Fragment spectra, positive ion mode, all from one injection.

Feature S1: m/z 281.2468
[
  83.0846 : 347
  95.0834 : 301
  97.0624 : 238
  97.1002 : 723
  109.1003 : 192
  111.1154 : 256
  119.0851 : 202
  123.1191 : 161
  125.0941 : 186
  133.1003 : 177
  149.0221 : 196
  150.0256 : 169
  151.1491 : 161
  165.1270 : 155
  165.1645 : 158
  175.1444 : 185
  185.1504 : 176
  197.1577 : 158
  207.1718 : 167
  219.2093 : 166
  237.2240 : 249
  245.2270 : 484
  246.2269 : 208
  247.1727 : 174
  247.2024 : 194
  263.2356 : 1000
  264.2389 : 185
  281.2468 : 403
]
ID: Ion formula C18H33O2+; adduct and structure open. A better scan would help confirm this. Eluted at 6.5 min.

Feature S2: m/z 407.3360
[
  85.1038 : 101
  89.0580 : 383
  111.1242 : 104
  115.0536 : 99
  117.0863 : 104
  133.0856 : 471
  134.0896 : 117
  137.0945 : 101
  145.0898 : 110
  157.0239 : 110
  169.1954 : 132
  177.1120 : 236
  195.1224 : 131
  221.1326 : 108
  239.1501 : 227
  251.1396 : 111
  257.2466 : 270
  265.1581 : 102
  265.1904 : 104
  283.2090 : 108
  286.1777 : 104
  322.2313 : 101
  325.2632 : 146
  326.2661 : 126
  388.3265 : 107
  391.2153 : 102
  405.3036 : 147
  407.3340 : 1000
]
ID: [M+H]+ of C22H46O6; a weak lead is Laureth-5, CCCCCCCCCCCCOCCOCCOCCOCCOCCO or something close to it. Eluted at 7.0 min.

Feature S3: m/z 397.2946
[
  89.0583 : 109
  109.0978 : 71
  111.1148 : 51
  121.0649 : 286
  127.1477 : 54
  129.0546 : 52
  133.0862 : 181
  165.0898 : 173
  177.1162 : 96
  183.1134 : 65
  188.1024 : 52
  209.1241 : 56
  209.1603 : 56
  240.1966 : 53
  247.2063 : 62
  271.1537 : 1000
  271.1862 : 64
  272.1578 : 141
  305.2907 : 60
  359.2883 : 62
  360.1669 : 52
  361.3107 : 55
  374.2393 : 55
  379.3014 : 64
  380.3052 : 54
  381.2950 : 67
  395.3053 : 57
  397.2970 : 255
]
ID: Ion formula probably C23H41O5+. Eluted at 6.8 min.
Assigned peaks: 121.0649: C8H9O+; 127.1477: C9H19+; 129.0546: C6H9O3+; 247.2063: C17H27O+ (C6H14O4 lost); 271.1537: C14H23O5+ (C9H18 lost); 397.2970: C23H41O5+ precursor

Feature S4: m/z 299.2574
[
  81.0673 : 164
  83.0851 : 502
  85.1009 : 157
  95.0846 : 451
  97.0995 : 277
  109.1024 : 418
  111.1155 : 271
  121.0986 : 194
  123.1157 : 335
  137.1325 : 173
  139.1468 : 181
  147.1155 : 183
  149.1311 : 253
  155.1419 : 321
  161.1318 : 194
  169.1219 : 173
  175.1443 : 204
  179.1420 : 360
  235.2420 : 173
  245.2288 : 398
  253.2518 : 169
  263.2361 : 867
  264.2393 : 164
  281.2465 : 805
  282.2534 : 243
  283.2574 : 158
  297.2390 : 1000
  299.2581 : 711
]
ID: Ion formula C18H35O3+; adduct and structure open. A better scan would help confirm this. Eluted at 7.0 min.

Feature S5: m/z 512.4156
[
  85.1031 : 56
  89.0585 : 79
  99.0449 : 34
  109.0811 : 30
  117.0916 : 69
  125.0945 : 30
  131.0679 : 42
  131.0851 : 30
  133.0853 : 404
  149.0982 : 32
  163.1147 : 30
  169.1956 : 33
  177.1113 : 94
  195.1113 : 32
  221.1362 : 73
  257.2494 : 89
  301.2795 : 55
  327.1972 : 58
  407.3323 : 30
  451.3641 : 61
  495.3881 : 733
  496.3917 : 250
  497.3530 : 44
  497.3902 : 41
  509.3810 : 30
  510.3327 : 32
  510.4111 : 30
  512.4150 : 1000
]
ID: Ion formula probably C26H58NO8+. A better scan would help confirm this. Eluted at 7.0 min.
Assigned peaks: 99.0449: C5H7O2+; 117.0916: C6H13O2+; 131.0851: C10H11+; 133.0853: C6H13O3+; 169.1956: C12H25+; 177.1113: C8H17O4+; 451.3641: C24H51O7+ (C2H7NO lost); 495.3881: C26H55O8+ (NH3 lost); 512.4150: C26H58NO8+ precursor
Possible structures for C26H54O8 [M+NH4]+ (probability): Dodecylheptaglycol, CCCCCCCCCCCCOCCOCCOCCOCCOCCOCCOCCO 27%; none of these 73%

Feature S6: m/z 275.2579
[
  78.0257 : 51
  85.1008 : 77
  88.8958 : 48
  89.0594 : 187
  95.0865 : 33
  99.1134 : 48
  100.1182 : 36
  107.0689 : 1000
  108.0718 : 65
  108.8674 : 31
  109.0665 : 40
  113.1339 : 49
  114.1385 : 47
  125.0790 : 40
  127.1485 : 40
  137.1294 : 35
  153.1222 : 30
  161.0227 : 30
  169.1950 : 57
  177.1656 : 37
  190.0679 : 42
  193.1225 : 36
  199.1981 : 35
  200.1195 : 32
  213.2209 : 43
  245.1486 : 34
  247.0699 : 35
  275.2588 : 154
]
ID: Ion formula probably C16H35O3+. A better scan would help confirm this. Eluted at 7.0 min.

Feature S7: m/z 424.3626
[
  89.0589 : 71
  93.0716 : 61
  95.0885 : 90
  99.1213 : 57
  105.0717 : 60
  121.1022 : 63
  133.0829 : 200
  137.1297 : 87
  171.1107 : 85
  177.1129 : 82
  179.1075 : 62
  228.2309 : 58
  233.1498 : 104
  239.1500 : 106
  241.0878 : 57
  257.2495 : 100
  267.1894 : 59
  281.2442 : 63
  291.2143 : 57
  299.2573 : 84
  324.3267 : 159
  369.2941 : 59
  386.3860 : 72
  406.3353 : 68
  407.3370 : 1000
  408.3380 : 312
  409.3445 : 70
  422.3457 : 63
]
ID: [M+NH4]+ of C22H46O6; a weak lead is Laureth-5, CCCCCCCCCCCCOCCOCCOCCOCCOCCO or something close to it. Eluted at 7.0 min.
Assigned peaks: 121.1022: C9H13+; 179.1075: C11H15O2+; 228.2309: C14H30NO+ (C8H20O5 lost); 239.1500: C10H23O6+ (C12H27N lost); 324.3267: C21H42NO+ (CH8O5 lost); 407.3370: C22H47O6+ (NH3 lost)
Possible structures for C22H46O6 [M+NH4]+ (probability): Laureth-5, CCCCCCCCCCCCOCCOCCOCCOCCOCCO 54%; none of these 46%

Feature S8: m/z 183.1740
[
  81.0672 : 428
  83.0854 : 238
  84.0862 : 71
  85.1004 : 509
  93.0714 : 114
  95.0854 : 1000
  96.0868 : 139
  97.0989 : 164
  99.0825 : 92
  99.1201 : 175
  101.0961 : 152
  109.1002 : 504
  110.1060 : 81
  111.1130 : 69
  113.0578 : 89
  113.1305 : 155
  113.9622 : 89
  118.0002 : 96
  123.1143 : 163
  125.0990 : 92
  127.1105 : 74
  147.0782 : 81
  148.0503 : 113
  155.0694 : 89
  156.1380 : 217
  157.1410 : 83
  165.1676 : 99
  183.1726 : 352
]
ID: Ion C12H23O+, likely [M+H]+ of C12H22O; structure open. A better scan would help confirm this. Eluted at 6.6 min.
Assigned peaks: 83.0854: C6H11+ (C6H12O lost); 85.1004: C6H13+ (C6H10O lost); 95.0854: C7H11+ (C5H12O lost); 101.0961: C6H13O+ (C6H10 lost); 109.1002: C8H13+ (C4H10O lost); 183.1726: C12H23O+ precursor
Possible structures for C12H22O [M+H]+ (probability): Geosmin, CC1CCCC2(C)CCCCC12O 17%; 8,8a-Dimethyl-2,3,4,4a,5,6,7,8-octahydro-1H-naphthalen-1-ol, CC1CCCC2CCCC(O)C12C 6%; CC1CCCCC12CCCC2CO (in silico) 3%; none of these 74%

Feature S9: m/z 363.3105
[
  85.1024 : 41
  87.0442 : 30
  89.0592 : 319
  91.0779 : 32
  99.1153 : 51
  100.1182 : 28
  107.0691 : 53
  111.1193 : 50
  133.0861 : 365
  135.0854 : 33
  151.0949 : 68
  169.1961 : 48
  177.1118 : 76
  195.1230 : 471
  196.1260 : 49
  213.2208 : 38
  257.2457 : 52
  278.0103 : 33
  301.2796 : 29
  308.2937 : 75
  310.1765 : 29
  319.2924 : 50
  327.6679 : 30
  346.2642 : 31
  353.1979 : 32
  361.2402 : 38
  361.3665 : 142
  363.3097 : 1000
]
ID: [M+H]+ of C20H42O5; a weak lead is 3,6,9,12-Tetraoxatetracosan-1-ol, CCCCCCCCCCCCOCCOCCOCCOCCO or something close to it. A better scan would help confirm this. Eluted at 7.0 min.
Assigned peaks: 87.0442: C4H7O2+; 169.1961: C12H25+ (C8H18O5 lost); 195.1230: C8H19O5+ (C12H24 lost); 213.2208: C14H29O+ (C6H14O4 lost); 363.3097: C20H43O5+ precursor
Possible structures for C20H42O5 [M+H]+ (probability): 3,6,9,12-Tetraoxatetracosan-1-ol, CCCCCCCCCCCCOCCOCCOCCOCCO 35%; 2-[2-[2-[2-(3-methylundecoxy)ethoxy]ethoxy]ethoxy]ethanol, CCCCCCCCC(C)CCOCCOCCOCCOCCO 4%; 2-[2-[2-[2-(4-methylundecoxy)ethoxy]ethoxy]ethoxy]ethanol, CCCCCCCC(C)CCCOCCOCCOCCOCCO 3%; 2-[2-[2-[2-(2-methylundecoxy)ethoxy]ethoxy]ethoxy]ethanol, CCCCCCCCCC(C)COCCOCCOCCOCCO 3%; 2-[2-[2-[2-(3-ethyldecoxy)ethoxy]ethoxy]ethoxy]ethanol, CCCCCCCC(CC)CCOCCOCCOCCOCCO 3%; none of these 52%

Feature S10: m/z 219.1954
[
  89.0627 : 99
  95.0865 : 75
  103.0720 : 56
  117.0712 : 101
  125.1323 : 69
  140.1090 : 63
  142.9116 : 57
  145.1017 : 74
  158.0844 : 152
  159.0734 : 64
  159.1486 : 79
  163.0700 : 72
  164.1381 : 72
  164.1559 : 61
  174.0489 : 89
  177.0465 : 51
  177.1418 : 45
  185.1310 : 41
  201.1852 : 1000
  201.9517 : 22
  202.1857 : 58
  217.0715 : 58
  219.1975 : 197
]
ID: Ion C12H27O3+, likely [M+H]+ of C12H26O3; structure open. Eluted at 6.6 min.
Assigned peaks: 95.0865: C7H11+ (C5H16O3 lost); 125.1323: C9H17+ (C3H10O3 lost); 201.1852: C12H25O2+ (H2O lost); 219.1975: C12H27O3+ precursor
Possible structures for C12H26O3 [M+H]+ (probability): 8,8-Dimethoxy-2,6-dimethyl-2-octanol, COC(CC(C)CCCC(C)(C)O)OC 39%; none of these 61%

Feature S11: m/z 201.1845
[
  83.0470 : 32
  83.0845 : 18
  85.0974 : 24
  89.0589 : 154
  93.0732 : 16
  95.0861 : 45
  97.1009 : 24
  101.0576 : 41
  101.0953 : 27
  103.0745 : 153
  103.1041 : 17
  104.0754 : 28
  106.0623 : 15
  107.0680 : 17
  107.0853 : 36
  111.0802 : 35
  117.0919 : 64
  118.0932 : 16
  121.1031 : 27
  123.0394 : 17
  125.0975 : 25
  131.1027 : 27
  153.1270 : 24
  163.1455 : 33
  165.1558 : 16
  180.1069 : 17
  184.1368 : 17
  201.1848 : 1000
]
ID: Ion C12H25O2+, likely [M+H]+ of C12H24O2; structure open. Class: Fatty Acyls. Eluted at 6.5 min.
Assigned peaks: 83.0845: C6H11+ (C6H14O2 lost); 95.0861: C7H11+ (C5H14O2 lost); 97.1009: C7H13+ (C5H12O2 lost); 101.0953: C6H13O+ (C6H12O lost); 103.0745: C5H11O2+ (C7H14 lost); 107.0853: C8H11+ (C4H14O2 lost); 117.0919: C6H13O2+ (C6H12 lost); 153.1270: C10H17O+ (C2H8O lost); 201.1848: C12H25O2+ precursor
Possible structures for C12H24O2 [M+H]+ (probability): Dodecanoic acid, CCCCCCCCCCCC(=O)O 30%; none of these 70%

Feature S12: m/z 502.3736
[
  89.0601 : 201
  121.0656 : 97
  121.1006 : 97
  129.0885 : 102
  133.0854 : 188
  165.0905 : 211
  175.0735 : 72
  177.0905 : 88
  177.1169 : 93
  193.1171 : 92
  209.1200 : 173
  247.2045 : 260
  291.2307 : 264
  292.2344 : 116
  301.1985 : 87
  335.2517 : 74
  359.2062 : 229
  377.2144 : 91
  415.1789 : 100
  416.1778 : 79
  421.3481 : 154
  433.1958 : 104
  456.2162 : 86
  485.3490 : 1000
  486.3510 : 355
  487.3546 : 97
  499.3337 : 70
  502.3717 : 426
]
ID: Ion formula probably C27H52NO7+. Eluted at 6.8 min.
Assigned peaks: 121.0656: C8H9O+; 121.1006: C9H13+; 165.0905: C10H13O2+; 177.0905: C11H13O2+; 209.1200: C15H15N+•; 247.2045: C17H27O+; 359.2062: C18H31O7+ (C9H21N lost); 485.3490: C27H49O7+ (NH3 lost); 502.3717: C27H52NO7+ precursor
Possible structures for C27H48O7 [M+NH4]+ (probability): CCCCCCCCCc1ccc(OCCOCCOCCOCCOCCOCCO)cc1 38%; CCCCCCCCCc1ccccc1OCCOCCOCCOCCOCCOCCO 28%; none of these 34%

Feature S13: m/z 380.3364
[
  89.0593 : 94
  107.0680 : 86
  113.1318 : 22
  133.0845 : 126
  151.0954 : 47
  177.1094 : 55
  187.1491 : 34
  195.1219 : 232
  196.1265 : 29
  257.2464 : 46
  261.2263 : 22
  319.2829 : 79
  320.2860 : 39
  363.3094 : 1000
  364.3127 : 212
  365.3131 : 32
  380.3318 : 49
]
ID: [M+NH4]+ of C20H42O5; a weak lead is 3,6,9,12-Tetraoxatetracosan-1-ol, CCCCCCCCCCCCOCCOCCOCCOCCO or something close to it. A better scan would help confirm this. Eluted at 7.0 min.
Assigned peaks: 195.1219: C8H19O5+ (C12H27N lost); 319.2829: C18H39O4+ (C2H7NO lost); 363.3094: C20H43O5+ (NH3 lost)
Possible structures for C20H42O5 [M+NH4]+ (probability): 3,6,9,12-Tetraoxatetracosan-1-ol, CCCCCCCCCCCCOCCOCCOCCOCCO 69%; none of these 31%

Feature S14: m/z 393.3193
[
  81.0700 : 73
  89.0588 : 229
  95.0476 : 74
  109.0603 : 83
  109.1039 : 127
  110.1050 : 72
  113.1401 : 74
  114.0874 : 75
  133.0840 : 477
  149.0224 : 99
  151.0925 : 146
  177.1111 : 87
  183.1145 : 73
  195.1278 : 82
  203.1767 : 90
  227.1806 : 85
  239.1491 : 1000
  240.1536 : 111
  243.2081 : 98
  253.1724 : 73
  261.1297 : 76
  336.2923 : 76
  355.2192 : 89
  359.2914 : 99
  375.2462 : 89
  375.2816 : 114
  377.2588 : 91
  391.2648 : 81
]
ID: Ion C21H45O6+, likely [M+H]+ of C21H44O6; structure open. A better scan would help confirm this. Eluted at 6.5 min.
Assigned peaks: 81.0700: C6H9+; 239.1491: C10H23O6+ (C11H22 lost)
Possible structures for C21H44O6 [M+H]+ (probability): 2-[2-[2-[2-(2-undecoxyethoxy)ethoxy]ethoxy]ethoxy]ethanol, CCCCCCCCCCCOCCOCCOCCOCCOCCO 14%; CCCCCCCCCC(C)OCCOCCOCCOCCOCCO 10%; none of these 76%

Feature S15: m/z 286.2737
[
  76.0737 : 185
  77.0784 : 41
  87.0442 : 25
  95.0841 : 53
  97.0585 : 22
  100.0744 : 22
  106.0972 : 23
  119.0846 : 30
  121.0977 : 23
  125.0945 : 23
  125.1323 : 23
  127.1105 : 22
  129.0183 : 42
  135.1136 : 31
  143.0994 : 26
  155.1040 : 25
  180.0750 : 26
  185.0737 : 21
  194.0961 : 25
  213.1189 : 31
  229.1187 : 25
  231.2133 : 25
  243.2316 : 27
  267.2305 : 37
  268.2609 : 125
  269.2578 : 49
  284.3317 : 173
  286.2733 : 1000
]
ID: Ion formula probably C17H36NO2+. Eluted at 6.6 min.

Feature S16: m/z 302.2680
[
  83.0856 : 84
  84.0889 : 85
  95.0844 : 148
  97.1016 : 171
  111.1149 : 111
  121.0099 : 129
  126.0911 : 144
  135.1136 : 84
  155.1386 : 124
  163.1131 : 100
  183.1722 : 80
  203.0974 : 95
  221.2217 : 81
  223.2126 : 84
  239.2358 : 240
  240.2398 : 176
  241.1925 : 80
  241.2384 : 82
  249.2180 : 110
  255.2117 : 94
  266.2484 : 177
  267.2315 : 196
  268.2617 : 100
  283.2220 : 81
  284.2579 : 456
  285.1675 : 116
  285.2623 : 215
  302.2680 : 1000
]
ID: Ion formula probably C17H36NO3+. Eluted at 6.5 min.

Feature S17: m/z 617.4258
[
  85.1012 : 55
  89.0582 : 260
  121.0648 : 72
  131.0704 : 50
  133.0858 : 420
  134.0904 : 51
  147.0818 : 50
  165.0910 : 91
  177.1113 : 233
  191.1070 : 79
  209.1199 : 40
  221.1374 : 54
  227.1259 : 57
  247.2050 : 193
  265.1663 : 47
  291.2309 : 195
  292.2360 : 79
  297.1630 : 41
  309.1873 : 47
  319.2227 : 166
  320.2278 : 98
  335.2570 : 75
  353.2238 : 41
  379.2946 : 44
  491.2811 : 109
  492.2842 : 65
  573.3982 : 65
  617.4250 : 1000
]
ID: Likely Nonoxynol-9, CCCCCCCCCc1ccc(OCCOCCOCCOCCOCCOCCOCCOCCOCCO)cc1 or a close isomer (C33H60O10, [M+H]+). Eluted at 6.7 min.
Assigned peaks: 85.1012: C6H13+; 121.0648: C8H9O+; 131.0704: C6H11O3+; 133.0858: C6H13O3+; 165.0910: C10H13O2+; 177.1113: C8H17O4+; 191.1070: C12H15O2+; 221.1374: C10H21O5+; 247.2050: C17H27O+; 265.1663: C12H25O6+; 291.2309: C19H31O2+; 297.1630: C23H21+; 335.2570: C21H35O3+; 573.3982: C31H57O9+ (C2H4O lost); 617.4250: C33H61O10+ precursor
Possible structures for C33H60O10 [M+H]+ (probability): Nonoxynol-9, CCCCCCCCCc1ccc(OCCOCCOCCOCCOCCOCCOCCOCCOCCO)cc1 36%; CCC(C)CC(C)(CC)c1ccc(OCCOCCOCCOCCOCCOCCOCCOCCOCCO)cc1 13%; CCC(C)CCC(CC)c1ccc(OCCOCCOCCOCCOCCOCCOCCOCCOCCO)cc1 9%; CCCCCCC(C)(C)c1ccc(OCCOCCOCCOCCOCCOCCOCCOCCOCCO)cc1 6%; none of these 36%

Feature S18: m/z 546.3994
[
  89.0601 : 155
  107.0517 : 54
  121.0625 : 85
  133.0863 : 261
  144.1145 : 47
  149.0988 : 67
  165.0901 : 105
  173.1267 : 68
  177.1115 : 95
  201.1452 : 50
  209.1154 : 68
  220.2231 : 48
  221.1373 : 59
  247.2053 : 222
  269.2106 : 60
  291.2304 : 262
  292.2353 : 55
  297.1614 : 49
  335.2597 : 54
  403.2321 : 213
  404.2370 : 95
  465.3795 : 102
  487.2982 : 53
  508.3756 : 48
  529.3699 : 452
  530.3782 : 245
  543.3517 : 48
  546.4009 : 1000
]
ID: Ion formula C29H56NO8+; adduct and structure open. Eluted at 6.8 min.
Assigned peaks: 165.0901: C10H13O2+; 247.2053: C17H27O+; 269.2106: C16H29O3+; 291.2304: C19H31O2+; 403.2321: C20H35O8+ (C9H21N lost); 465.3795: C25H53O7+ (C4H3NO lost); 546.4009: C29H56NO8+ precursor

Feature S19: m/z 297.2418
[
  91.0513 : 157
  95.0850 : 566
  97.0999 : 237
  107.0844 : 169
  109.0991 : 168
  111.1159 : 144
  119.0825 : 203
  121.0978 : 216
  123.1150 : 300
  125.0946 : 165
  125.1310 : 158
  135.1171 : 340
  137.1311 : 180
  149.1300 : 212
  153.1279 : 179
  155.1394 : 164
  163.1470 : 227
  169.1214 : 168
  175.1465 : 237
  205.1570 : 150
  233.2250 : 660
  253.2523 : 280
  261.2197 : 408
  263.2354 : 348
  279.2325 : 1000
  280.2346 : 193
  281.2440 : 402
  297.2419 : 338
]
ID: Ion formula C18H33O3+; adduct and structure open. Eluted at 6.8 min.

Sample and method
Listed for the study as a whole: Homo sapiens, environmental samples
Instrument: maXis
Preparation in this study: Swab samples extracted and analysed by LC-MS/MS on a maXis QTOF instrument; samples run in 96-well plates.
Run details: material: house floor surface
Dataset: Amazon skin and environmental samples
